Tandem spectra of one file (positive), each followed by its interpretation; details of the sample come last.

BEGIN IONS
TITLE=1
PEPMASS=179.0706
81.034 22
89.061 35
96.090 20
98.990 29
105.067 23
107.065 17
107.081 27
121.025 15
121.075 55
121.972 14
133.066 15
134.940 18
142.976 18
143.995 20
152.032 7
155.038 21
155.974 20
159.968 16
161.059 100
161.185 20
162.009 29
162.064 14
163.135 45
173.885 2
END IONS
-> Ion C10H11O3+, likely [M+H]+ of C10H10O3; structure open. Some main peaks are unassigned, so the spectrum may be mixed. tR 3.1 min.

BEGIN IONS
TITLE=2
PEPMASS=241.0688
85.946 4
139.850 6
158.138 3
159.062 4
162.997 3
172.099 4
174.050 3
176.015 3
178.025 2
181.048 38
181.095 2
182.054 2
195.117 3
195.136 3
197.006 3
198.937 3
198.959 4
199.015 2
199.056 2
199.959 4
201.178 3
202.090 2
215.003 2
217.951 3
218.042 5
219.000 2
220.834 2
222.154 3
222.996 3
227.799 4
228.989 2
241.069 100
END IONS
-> Tentatively triacetin, CC(=O)OCC(COC(C)=O)OC(C)=O (C9H14O6, [M+Na]+). tR 3.0 min.
Peaks: 241.069 precursor; 197.006 C6H6NaO6+ loss of C3H8; 181.048 C7H10NaO4+ loss of C2H4O2; 159.062 C5H12NaO4+ loss of C4H2O2
Possible structures for C9H14O6 [M+Na]+ (probability): 0.56 triacetin, CC(=O)OCC(COC(C)=O)OC(C)=O; 0.03 dimethyl 3-acetyloxypentanedioate, COC(=O)CC(CC(=O)OC)OC(C)=O; 0.41 not listed

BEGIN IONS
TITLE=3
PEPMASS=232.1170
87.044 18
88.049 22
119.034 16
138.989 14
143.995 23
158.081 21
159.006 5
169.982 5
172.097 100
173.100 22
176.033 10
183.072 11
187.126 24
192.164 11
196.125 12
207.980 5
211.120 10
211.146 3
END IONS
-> Ion formula probably C10H18NO5+. A better scan would help confirm this. tR 2.8 min.
Peaks: 172.097 C8H14NO3+ loss of C2H4O2; 158.081 C7H12NO3+ loss of C3H6O2; 119.034 C4H7O4+; 87.044 C4H7O2+

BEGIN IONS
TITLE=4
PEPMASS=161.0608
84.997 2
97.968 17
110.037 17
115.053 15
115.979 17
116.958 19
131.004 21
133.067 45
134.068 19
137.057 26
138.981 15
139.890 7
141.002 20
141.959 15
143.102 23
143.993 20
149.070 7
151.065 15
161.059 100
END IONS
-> Ion formula probably C10H9O2+. This ion alone may not settle the call. Some main peaks are unassigned, so the spectrum may be mixed. tR 3.8 min.

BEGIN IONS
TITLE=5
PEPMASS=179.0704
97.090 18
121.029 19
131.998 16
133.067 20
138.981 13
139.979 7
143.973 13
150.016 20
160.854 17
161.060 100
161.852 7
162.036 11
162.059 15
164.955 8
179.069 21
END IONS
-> Ion C10H11O3+, likely [M+H]+ of C10H10O3; structure open. tR 3.5 min.

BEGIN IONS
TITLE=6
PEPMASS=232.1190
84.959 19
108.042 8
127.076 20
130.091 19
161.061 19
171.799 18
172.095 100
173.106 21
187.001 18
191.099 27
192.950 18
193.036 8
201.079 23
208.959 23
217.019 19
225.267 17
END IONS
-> Ion formula C10H18NO5+; adduct and structure open. A better scan would help confirm this. tR 2.7 min.

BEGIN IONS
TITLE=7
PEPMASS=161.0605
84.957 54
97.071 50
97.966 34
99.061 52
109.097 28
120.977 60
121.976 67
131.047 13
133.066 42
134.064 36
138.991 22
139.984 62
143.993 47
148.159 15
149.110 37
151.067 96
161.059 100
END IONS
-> Ion formula probably C10H9O2+. This ion alone may not settle the call. Some main peaks are unassigned, so the spectrum may be mixed. tR 4.1 min.

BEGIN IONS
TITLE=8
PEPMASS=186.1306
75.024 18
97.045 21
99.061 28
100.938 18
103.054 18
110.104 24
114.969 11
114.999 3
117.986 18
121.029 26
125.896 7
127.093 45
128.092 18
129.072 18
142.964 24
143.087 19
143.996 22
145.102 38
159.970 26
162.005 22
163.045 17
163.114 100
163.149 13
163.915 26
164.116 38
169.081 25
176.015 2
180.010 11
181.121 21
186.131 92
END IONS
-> No confident match or formula. tR 3.6 min.

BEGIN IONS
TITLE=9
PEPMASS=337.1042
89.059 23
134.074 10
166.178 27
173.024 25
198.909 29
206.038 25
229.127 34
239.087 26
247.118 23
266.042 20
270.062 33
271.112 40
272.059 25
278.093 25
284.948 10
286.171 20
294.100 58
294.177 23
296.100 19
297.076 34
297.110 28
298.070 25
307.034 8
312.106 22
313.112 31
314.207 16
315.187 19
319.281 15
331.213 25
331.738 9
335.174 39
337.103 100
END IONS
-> Losses from the precursor: HNCO to 294.100. By mass alone: 89.059 C4H9O2+. Commonly read as 89.059 (polyethylene glycol unit), though other structures fit. tR 4.3 min.

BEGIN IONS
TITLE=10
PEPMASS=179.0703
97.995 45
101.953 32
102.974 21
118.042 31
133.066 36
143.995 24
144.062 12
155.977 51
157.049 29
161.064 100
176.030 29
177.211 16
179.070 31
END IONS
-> Ion C10H11O3+, likely [M+H]+ of C10H10O3; structure open. Some main peaks are unassigned, so the spectrum may be mixed. tR 5.1 min.

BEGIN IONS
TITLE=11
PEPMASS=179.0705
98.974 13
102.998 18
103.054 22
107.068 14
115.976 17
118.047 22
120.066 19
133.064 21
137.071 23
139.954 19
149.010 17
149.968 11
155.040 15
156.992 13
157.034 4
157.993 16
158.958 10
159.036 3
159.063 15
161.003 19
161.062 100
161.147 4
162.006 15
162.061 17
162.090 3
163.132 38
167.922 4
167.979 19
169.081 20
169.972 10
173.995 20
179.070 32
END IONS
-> Ion formula C10H11O3+; adduct and structure open. Some main peaks are unassigned, so the spectrum may be mixed. tR 3.2 min.

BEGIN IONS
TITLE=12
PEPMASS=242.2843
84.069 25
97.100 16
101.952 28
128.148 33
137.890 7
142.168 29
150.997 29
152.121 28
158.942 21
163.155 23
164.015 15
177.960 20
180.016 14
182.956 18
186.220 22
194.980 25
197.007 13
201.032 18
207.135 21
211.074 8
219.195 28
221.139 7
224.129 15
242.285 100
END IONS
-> Ion formula probably C16H36N+. Some main peaks are unassigned, so the spectrum may be mixed. tR 4.3 min.

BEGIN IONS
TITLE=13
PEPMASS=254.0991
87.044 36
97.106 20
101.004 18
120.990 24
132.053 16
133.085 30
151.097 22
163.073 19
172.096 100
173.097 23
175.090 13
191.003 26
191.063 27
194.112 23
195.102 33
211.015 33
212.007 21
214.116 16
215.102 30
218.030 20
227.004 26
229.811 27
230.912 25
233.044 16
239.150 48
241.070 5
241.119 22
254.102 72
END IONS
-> Ion formula probably C10H17NNaO5+. This ion alone may not settle the call. Some main peaks are unassigned, so the spectrum may be mixed. tR 3.8 min.

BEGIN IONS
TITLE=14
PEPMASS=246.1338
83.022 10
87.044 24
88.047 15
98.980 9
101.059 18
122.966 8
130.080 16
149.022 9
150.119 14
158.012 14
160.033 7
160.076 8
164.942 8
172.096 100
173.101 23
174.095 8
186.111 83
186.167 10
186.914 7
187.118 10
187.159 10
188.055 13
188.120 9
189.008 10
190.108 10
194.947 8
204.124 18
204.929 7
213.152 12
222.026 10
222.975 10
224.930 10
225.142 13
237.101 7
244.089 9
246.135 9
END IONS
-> Ion C11H20NO5+, likely [M+H]+ of C11H19NO5; structure open. tR 3.0 min.

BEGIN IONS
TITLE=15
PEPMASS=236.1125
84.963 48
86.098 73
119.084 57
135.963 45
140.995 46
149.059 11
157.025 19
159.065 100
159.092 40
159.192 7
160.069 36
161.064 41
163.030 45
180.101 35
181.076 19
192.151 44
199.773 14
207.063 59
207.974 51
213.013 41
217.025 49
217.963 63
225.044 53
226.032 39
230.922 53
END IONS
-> Ion formula probably C9H18NO6+. A better scan would help confirm this. Some main peaks are unassigned, so the spectrum may be mixed. tR 2.9 min.

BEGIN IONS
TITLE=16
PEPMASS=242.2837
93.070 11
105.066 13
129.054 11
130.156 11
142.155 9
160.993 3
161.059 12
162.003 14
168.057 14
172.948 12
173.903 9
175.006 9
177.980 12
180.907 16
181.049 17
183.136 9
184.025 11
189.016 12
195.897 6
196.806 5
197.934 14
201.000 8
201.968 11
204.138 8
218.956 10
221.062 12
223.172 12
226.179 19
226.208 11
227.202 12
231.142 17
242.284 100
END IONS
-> Ion formula probably C16H36N+. A better scan would help confirm this. Some main peaks are unassigned, so the spectrum may be mixed. tR 4.2 min.

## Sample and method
Organism: Pan troglodytes
MS platform: maXis
Study design: Skin swabs from Hadza people and from chimpanzees, plus environmental items such as repellents, were profiled by untargeted LC-MS/MS. The design compares skin of different body sites and species against control blanks.
Preparation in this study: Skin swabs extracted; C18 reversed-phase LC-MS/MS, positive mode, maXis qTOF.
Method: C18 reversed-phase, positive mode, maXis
Material: skin swab
Project: Skin of the Hadza - C18-LC-MS/MS Positive Polarity
Keywords: food, honey, plants, environment
MassIVE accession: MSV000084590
